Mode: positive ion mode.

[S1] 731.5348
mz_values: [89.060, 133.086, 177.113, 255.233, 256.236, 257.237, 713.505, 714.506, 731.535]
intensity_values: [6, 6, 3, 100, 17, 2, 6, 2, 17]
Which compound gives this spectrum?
Best ion formula, uncertain: C37H77O13+. What was isolated is the M+2 isotope of that ion. Observed at 6.9 min.

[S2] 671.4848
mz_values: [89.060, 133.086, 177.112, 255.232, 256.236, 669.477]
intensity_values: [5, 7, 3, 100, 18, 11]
ion: [null, null, null, "C16H31O2+", null, null]
Identity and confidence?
Best ion formula, uncertain: C36H72KO8+. Observed at 6.9 min.
Possible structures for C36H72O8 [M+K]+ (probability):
- CCCCCCCCCCCCCC(=O)OCCOCCOCCOCCOCCOCCOCCCCCCCCCC (in silico): 0.17
- other: 0.83

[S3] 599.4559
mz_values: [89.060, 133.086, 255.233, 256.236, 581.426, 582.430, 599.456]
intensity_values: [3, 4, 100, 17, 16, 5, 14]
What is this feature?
Best ion formula, uncertain: C31H65O10+. What was isolated is the M+2 isotope of that ion. Observed at 6.9 min.

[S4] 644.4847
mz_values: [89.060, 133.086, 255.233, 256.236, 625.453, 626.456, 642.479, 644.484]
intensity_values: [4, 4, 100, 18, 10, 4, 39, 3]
ion: [null, null, "C16H31O2+", null, null, null, null, null]
Annotation?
Best ion formula, uncertain: C34H71KNO7+. This ion alone may not settle the call. Observed at 6.9 min.

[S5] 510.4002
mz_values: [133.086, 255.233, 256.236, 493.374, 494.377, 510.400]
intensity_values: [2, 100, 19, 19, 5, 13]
ion: [null, "C16H31O2+", null, "C26H53O8+ (NH3 lost)", null, "C26H56NO8+ precursor"]
What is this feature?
Tentatively CCCCCCCCCCCCCC(=O)OCCOCCOCCOCCOCCOCCO or a related isomer (C26H52O8, [M+NH4]+). Observed at 6.9 min.
Possible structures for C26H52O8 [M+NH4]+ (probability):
- CCCCCCCCCCCCCC(=O)OCCOCCOCCOCCOCCOCCO: 0.60
- other: 0.40

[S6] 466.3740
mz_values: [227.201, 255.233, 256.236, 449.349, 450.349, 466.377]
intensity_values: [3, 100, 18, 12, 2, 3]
ion: [null, "C16H31O2+", null, "C24H49O7+ (NH3 lost)", null, "C24H52NO7+ precursor"]
Identity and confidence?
Tentatively CCCCCCCCCCCCCC(=O)OCCOCCOCCOCCOCCO or a related isomer (C24H48O7, [M+NH4]+). Observed at 6.9 min.
Possible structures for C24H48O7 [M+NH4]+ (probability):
- CCCCCCCCCCCCCC(=O)OCCOCCOCCOCCOCCO: 0.67
- other: 0.33

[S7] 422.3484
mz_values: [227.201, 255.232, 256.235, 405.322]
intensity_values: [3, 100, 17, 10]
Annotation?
The ion is C22H48NO6+. Much of the strong signal is not assigned to this ion. Observed at 7.0 min.

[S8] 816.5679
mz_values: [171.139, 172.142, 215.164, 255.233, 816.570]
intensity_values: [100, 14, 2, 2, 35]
ion: ["C10H19O2+", null, null, null, "C40H82NO15+ precursor"]
Identity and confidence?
Best ion formula, uncertain: C40H82NO15+. Observed at 7.0 min.
Possible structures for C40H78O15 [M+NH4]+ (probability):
- CCCCCCCC(=O)OCCOCCOCCOCCOCCOCCOCCOCCOCCOCCOCCOCCOC(=O)CCCCCCC: 0.30
- CCCCC(CC)C(=O)OCCOCCOCCOCCOCCOCCOCCOCCOCCOCCOCCOCCOC(=O)C(CC)CCCC: 0.08
- other: 0.62

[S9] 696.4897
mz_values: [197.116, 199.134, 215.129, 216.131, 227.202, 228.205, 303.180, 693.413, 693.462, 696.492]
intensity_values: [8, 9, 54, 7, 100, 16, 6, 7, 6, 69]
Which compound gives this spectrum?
Best ion formula, uncertain: C35H70NO12+. A better scan would help confirm this. Observed at 7.0 min.

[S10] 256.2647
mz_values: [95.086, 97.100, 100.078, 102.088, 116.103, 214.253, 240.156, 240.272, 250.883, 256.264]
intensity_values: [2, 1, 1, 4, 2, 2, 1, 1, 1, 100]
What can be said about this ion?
The ion is C16H34NO+. A better scan would help confirm this. Observed at 7.0 min.

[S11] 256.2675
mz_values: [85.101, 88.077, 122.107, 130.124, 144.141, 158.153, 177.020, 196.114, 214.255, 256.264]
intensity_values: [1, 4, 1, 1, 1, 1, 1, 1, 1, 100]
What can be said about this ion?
No confident formula. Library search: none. Observed at 7.0 min.

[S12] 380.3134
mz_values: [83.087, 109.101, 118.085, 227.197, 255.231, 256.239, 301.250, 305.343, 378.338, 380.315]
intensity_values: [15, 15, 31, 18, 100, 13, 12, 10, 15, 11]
ion: [null, "C8H13+", "C5H12NO2+", null, "C16H31O2+ (C7H11NO lost)", null, null, null, null, "C23H42NO3+ precursor"]
Which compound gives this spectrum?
A weak lead: FA 18:2 amide of valine, C23H41NO3, [M+H]+. A better scan would help confirm this. Observed at 7.1 min.

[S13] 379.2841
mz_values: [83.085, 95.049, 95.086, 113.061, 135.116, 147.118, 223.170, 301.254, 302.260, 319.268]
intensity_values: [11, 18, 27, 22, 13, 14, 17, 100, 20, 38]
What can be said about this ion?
The ion is C23H39O4+. A better scan would help confirm this. Observed at 7.1 min.

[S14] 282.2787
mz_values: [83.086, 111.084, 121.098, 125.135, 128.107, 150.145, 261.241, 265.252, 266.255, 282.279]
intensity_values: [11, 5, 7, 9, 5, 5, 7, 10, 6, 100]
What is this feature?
The ion is C18H36NO+. Observed at 7.2 min.

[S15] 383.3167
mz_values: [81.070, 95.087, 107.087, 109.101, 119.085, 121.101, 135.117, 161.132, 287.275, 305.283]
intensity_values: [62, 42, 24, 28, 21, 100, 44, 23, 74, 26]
ion: ["C6H9+", null, null, "C8H13+", "C9H11+", "C9H13+", "C10H15+", "C12H17+", null, "C21H37O+ (C2H6O3 lost)"]
What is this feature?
Ion C23H43O4+, likely [M+H]+ of C23H42O4; structure open. A better scan would help confirm this. Observed at 7.2 min.
Possible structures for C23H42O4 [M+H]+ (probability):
- [(E,2S)-2-hydroxy-4-oxohenicos-12-enyl] acetate, CCCCCCCCC=CCCCCCCCC(=O)CC(O)COC(C)=O: 0.10
- other: 0.90

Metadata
Species: Homo sapiens
MS platform: maXis
Preparation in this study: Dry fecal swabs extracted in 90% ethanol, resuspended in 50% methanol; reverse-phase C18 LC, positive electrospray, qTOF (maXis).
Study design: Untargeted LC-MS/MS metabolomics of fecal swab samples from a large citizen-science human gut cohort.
Clinical group: healthy
Extract: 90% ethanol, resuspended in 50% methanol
Material: feces
Dataset: AmericanGut3K dataset
